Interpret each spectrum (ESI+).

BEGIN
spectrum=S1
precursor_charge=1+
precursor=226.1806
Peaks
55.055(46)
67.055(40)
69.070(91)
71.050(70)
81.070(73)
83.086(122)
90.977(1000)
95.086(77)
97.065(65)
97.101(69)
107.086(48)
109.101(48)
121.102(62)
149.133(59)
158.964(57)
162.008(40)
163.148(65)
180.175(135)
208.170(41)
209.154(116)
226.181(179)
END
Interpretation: Ion formula probably C13H24NO2+. Much of the strong signal is not assigned to this ion. Eluted at 3.8 min.

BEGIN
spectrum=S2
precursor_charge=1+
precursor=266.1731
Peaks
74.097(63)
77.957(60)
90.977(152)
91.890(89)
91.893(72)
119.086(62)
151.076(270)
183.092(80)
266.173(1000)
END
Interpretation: The ion is C13H25NNaO3+. Another ion of the same compound would help confirm this. Eluted at 3.8 min.

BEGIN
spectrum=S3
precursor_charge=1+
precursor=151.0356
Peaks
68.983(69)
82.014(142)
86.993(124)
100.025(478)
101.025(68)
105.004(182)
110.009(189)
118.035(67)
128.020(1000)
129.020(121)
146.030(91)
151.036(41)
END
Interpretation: Probably not a sample metabolite as such: magnesium adduct ion, MgC5H7N2O2+. Confidence 0.79. Eluted at 3.9 min.

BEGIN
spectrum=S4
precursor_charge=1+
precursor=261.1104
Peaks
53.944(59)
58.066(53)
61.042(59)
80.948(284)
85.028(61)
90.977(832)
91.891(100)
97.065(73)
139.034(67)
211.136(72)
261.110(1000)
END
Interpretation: Likely inorganic or metal-containing ion. Confidence 0.80. Eluted at 3.9 min.

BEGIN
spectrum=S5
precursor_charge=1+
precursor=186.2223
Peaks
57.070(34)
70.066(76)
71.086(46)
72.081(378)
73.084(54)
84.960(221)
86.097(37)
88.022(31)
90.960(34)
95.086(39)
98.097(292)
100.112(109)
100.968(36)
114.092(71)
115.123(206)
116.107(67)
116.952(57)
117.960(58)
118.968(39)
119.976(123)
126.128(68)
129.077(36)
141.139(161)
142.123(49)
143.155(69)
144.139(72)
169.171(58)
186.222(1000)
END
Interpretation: Ion formula probably C12H28N+. Eluted at 3.9 min.

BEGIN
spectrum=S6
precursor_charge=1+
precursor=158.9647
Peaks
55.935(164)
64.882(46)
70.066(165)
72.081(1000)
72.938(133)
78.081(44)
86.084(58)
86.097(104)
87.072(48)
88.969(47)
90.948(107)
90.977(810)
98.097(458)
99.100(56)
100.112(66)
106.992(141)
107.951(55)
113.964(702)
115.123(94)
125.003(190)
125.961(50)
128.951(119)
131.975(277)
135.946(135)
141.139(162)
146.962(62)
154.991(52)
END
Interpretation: Likely inorganic or metal-containing ion. This scan alone may not settle the call. Confidence 0.78. Eluted at 4.0 min.

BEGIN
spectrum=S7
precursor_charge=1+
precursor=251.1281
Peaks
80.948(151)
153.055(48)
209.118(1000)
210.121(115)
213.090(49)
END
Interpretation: The ion is C14H19O4+. This scan alone may not settle the call. Confidence 0.91. Eluted at 4.0 min.
Peaks:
  153.055 = C8H9O3+
  209.118 = C12H17O3+

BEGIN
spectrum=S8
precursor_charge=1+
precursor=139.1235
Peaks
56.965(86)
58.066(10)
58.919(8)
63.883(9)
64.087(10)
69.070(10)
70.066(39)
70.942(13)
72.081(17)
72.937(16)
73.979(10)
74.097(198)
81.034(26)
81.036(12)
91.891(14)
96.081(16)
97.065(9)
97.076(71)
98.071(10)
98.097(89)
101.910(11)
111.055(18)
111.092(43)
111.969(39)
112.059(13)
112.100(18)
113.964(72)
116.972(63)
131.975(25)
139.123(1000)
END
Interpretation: Ion formula probably C8H15N2+. The call may need more than this one scan. Confidence 0.73. Eluted at 4.0 min.
Peaks:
  58.066 = C3H8N+
  69.070 = C5H9+
  70.066 = C4H8N+
  72.081 = C4H10N+
  74.097 = C4H12N+
  96.081 = C6H10N+
  97.076 = C5H9N2+
  98.097 = C6H12N+
  111.092 = C6H11N2+
  139.123 = precursor

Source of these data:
Species: Homo sapiens
Mass spectrometer: Q Exactive
Study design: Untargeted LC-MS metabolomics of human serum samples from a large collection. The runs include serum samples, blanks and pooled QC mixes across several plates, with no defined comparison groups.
Material: serum
Title: U19 T1000 Serum Untargeted Metabolomics
Keywords: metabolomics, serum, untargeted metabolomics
